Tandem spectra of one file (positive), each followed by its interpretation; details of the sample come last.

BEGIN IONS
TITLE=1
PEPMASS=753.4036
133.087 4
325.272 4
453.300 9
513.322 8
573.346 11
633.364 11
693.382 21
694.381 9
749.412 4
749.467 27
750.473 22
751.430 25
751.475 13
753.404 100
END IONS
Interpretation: Mass differences fit C2H4O2 to 693.382. No confident formula. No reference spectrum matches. Retention 398 s.

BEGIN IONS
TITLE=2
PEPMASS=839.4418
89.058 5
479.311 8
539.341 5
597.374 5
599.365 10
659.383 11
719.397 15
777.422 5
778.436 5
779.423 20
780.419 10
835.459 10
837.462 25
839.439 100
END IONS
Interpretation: Tentative composition C41H68NaO16+. This scan alone may not settle the call. Retention 400 s.

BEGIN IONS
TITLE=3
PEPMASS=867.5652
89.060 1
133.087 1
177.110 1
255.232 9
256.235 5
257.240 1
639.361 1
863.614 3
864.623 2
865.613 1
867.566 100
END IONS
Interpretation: Tentative composition C42H84NaO16+. This ion alone may not settle the call. Retention 403 s.

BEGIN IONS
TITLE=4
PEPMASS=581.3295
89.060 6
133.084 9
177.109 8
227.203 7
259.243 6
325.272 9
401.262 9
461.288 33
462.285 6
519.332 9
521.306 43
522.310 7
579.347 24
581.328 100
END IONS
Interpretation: Tentative composition C29H50NaO10+. This scan alone may not settle the call. Retention 397 s.

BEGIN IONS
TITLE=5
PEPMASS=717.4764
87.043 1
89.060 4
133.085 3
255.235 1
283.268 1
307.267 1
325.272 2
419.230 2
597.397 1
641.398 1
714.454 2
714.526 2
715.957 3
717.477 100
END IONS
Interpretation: Tentative composition C38H69O12+. This scan alone may not settle the call. Retention 397 s.

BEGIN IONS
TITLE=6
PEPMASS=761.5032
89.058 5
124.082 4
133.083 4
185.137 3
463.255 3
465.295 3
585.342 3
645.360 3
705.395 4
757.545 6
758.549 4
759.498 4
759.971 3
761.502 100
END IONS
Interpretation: Tentative composition C40H73O13+. This scan alone may not settle the call. Retention 398 s.

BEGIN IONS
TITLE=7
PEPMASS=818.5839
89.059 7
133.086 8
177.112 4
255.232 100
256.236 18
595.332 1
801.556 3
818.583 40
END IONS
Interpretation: [M+NH4]+ of C40H80O15; probably CCCCCCCCCCCCCC(=O)OCCOCCOCCOCCOCCOCCOCCOCCOCCOCCOCCOCCOCCO or a near isomer. Likely class: Fatty Acyls. (p = 0.78). Retention 404 s.
Peaks:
  818.583 C40H84NO15+ (precursor)
  255.232 C16H31O2+
  177.112 C8H17O4+
  133.086 C6H13O3+
  89.059 C4H9O2+
Candidates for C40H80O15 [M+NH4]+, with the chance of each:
  CCCCCCCCCCCCCC(=O)OCCOCCOCCOCCOCCOCCOCCOCCOCCOCCOCCOCCOCCO 0.78
  none of these 0.22

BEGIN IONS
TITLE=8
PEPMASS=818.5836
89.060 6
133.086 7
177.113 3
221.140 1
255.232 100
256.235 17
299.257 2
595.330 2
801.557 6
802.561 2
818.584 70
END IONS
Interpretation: [M+NH4]+ of C40H80O15; probably CCCCCCCCCCCCCC(=O)OCCOCCOCCOCCOCCOCCOCCOCCOCCOCCOCCOCCOCCO or a near isomer. (p = 0.78). Retention 405 s.
Peaks:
  818.584 C40H84NO15+ (precursor)
  801.557 C40H81O15+ (NH3 lost)
  255.232 C16H31O2+
  133.086 C6H13O3+
  89.060 C4H9O2+
Candidates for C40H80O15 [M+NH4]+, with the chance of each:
  CCCCCCCCCCCCCC(=O)OCCOCCOCCOCCOCCOCCOCCOCCOCCOCCOCCOCCOCCO 0.78
  none of these 0.22

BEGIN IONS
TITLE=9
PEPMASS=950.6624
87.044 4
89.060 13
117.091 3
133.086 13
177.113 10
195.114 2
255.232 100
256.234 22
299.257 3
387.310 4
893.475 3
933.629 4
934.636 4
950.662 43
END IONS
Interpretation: [M+NH4]+ of C46H92O18; probably CCCCCCCCCCCCCC(=O)OCCOCCOCCOCCOCCOCCOCCOCCOCCOCCOCCOCCOCCOCCOCCOCCO or a near isomer. (p = 0.72). Retention 402 s.
Peaks:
  950.662 C46H96NO18+ (precursor)
  387.310 C22H43O5+
  255.232 C16H31O2+
  133.086 C6H13O3+
  89.060 C4H9O2+
Candidates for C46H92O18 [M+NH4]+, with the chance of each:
  CCCCCCCCCCCCCC(=O)OCCOCCOCCOCCOCCOCCOCCOCCOCCOCCOCCOCCOCCOCCOCCOCCO 0.72
  none of these 0.28

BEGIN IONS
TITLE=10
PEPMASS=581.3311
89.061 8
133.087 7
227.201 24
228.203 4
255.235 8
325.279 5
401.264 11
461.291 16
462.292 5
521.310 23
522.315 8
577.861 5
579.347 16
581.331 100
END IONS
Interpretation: Tentative composition C29H50NaO10+. This scan alone may not settle the call. (p = 0.70). Retention 399 s.
Peaks:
  581.331 C29H50NaO10+ (precursor)
  521.310 C27H46NaO8+ (C2H4O2 lost)
  461.291 C27H41O6+
  227.201 C14H27O2+
  133.087 C6H13O3+
  89.061 C4H9O2+

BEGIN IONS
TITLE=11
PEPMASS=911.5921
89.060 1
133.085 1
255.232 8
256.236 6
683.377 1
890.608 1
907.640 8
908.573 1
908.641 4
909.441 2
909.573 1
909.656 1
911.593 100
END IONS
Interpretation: Tentative composition C44H88NaO17+. Retention 403 s.

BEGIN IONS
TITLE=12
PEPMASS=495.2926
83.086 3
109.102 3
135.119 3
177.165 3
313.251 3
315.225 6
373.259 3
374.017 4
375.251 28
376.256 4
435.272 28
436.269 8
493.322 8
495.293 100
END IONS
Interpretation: Tentative composition C25H44NaO8+. (p = 0.61). Retention 398 s.
Peaks:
  495.293 C25H44NaO8+ (precursor)
  435.272 C23H40NaO6+ (C2H4O2 lost)
  375.251 C21H36NaO4+
  373.259 C20H37O6+
  313.251 C20H34NaO+
  109.102 C8H13+
  83.086 C6H11+

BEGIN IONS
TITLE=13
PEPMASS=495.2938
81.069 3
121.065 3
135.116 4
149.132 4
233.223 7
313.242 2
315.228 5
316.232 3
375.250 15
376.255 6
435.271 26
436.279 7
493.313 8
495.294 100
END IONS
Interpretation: Tentative composition C25H44NaO8+. (p = 0.58). Retention 396 s.
Peaks:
  495.294 C25H44NaO8+ (precursor)
  435.271 C23H40NaO6+ (C2H4O2 lost)
  375.250 C21H36NaO4+
  149.132 C11H17+
  135.116 C10H15+
  121.065 C8H9O+
  81.069 C6H9+

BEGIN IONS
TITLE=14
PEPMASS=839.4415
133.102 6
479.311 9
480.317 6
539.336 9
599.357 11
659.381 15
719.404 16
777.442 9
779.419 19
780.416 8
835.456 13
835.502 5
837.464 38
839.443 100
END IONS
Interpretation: Tentative composition C41H68NaO16+. This scan alone may not settle the call. Retention 401 s.

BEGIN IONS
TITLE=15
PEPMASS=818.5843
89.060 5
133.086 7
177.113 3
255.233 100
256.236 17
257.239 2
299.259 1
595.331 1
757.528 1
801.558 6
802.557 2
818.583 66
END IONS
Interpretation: [M+NH4]+ of C40H80O15; probably CCCCCCCCCCCCCC(=O)OCCOCCOCCOCCOCCOCCOCCOCCOCCOCCOCCOCCOCCO or a near isomer. (p = 0.78). Retention 406 s.
Peaks:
  818.583 C40H84NO15+ (precursor)
  801.558 C40H81O15+ (NH3 lost)
  255.233 C16H31O2+
  133.086 C6H13O3+
  89.060 C4H9O2+
Candidates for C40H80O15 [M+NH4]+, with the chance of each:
  CCCCCCCCCCCCCC(=O)OCCOCCOCCOCCOCCOCCOCCOCCOCCOCCOCCOCCOCCO 0.78
  none of these 0.22

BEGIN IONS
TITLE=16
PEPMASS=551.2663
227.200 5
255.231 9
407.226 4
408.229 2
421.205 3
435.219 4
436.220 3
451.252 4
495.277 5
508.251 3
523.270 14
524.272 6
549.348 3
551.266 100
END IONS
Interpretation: Mass differences fit CO to 523.270. No confident formula. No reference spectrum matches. Retention 400 s.

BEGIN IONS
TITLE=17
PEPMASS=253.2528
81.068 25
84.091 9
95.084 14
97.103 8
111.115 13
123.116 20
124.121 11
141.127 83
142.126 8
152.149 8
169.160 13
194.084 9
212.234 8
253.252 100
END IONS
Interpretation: Composition C17H33O+; not identified further. This scan alone may not settle the call. Retention 396 s.

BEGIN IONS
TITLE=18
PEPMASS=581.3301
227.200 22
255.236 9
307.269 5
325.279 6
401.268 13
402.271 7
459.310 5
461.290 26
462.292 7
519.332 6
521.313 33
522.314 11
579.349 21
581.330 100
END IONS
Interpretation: Tentative composition C31H49O10+. This scan alone may not settle the call. (p = 0.73). Retention 400 s.
Peaks:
  581.330 C31H49O10+ (precursor)
  521.313 C29H45O8+ (C2H4O2 lost)
  519.332 C30H47O7+ (CH2O3 lost)
  461.290 C27H41O6+
  459.310 C28H43O5+
  401.268 C25H37O4+
  227.200 C14H27O2+

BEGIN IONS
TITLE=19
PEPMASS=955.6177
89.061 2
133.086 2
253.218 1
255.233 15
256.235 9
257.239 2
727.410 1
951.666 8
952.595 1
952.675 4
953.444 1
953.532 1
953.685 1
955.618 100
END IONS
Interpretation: Composition C46H92NaO18+; not identified further. This ion alone may not settle the call. Retention 402 s.

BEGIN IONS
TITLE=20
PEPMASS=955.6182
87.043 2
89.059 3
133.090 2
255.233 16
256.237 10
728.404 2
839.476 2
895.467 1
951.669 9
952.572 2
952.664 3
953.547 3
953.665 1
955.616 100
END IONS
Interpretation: Composition C46H92NaO18+; not identified further. This ion alone may not settle the call. Retention 404 s.

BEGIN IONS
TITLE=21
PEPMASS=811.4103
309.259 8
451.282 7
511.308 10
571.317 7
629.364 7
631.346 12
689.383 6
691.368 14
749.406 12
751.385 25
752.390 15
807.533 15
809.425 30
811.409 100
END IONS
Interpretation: Tentative composition C39H64NaO16+. This scan alone may not settle the call. Retention 396 s.

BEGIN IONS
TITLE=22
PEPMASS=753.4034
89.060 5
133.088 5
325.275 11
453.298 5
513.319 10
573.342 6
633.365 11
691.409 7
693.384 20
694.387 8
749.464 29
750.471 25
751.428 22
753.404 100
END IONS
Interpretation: Mass differences fit C2H4O2 to 693.384. Fragments with one fitting formula: 89.060 C4H9O2+. No confident formula. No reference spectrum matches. Retention 397 s.

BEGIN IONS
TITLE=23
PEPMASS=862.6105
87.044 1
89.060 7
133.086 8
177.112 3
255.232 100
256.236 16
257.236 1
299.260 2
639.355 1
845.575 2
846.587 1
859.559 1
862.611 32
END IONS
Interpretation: [M+NH4]+ of C42H84O16; probably CCCCCCCCCCCCCC(=O)OCCOCCOCCOCCOCCOCCOCCOCCOCCOCCOCCOCCOCCOCCO or a near isomer. (p = 0.78). Retention 405 s.
Peaks:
  862.611 C42H88NO16+ (precursor)
  255.232 C16H31O2+
  133.086 C6H13O3+
  89.060 C4H9O2+
Candidates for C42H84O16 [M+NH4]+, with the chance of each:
  CCCCCCCCCCCCCC(=O)OCCOCCOCCOCCOCCOCCOCCOCCOCCOCCOCCOCCOCCOCCO 0.78
  none of these 0.22

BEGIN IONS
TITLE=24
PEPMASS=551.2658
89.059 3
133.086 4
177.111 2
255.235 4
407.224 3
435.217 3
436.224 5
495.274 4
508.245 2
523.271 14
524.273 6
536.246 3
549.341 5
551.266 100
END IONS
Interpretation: Mass differences fit CO to 523.271. Fragments with one fitting formula: 133.086 C6H13O3+. No confident formula. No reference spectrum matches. Retention 399 s.

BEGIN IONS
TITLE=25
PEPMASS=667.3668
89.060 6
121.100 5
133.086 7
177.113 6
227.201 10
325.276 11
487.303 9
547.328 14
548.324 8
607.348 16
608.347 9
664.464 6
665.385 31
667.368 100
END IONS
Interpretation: Mass differences fit C6H12O6 to 487.303. Fragments with one fitting formula: 133.086 C6H13O3+, 89.060 C4H9O2+. No confident formula. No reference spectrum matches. Retention 397 s.

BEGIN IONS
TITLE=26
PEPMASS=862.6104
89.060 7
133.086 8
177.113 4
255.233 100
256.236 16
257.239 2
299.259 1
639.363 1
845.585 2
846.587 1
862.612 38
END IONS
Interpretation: [M+NH4]+ of C42H84O16; probably CCCCCCCCCCCCCC(=O)OCCOCCOCCOCCOCCOCCOCCOCCOCCOCCOCCOCCOCCOCCO or a near isomer. (p = 0.78). Retention 404 s.
Peaks:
  862.612 C42H88NO16+ (precursor)
  255.233 C16H31O2+
  133.086 C6H13O3+
  89.060 C4H9O2+
Candidates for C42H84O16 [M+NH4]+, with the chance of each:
  CCCCCCCCCCCCCC(=O)OCCOCCOCCOCCOCCOCCOCCOCCOCCOCCOCCOCCOCCOCCO 0.78
  none of these 0.22

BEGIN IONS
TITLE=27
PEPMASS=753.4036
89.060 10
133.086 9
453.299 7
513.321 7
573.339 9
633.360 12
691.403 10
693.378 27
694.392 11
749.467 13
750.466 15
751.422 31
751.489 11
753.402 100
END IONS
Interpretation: Mass differences fit C6H12O6 to 573.339. Fragments with one fitting formula: 133.086 C6H13O3+, 89.060 C4H9O2+. No confident formula. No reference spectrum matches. Retention 399 s.

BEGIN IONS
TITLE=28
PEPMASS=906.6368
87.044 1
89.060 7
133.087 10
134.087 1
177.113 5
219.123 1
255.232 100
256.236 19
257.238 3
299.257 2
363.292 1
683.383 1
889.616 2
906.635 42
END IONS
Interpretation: [M+NH4]+ of C44H88O17; probably CCCCCCCCCCCCCC(=O)OCCOCCOCCOCCOCCOCCOCCOCCOCCOCCOCCOCCOCCOCCOCCO or a near isomer. (p = 0.78). Retention 403 s.
Peaks:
  906.635 C44H92NO17+ (precursor)
  255.232 C16H31O2+
  89.060 C4H9O2+
Candidates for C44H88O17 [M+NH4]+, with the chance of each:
  CCCCCCCCCCCCCC(=O)OCCOCCOCCOCCOCCOCCOCCOCCOCCOCCOCCOCCOCCOCCOCCO 0.78
  none of these 0.22

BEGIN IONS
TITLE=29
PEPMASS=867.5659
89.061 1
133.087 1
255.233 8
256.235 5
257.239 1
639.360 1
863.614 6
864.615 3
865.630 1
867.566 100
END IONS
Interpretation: Tentative composition C42H84NaO16+. This ion alone may not settle the call. Retention 404 s.

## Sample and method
Sample origin: Homo sapiens
Mass spectrometer: maXis impact HD
Material: stool (fecal swab)
Extract: 90% ethanol-water
Method: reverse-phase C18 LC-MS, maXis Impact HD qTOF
Title: American Gut Phase 1 - Metabolomics
Repository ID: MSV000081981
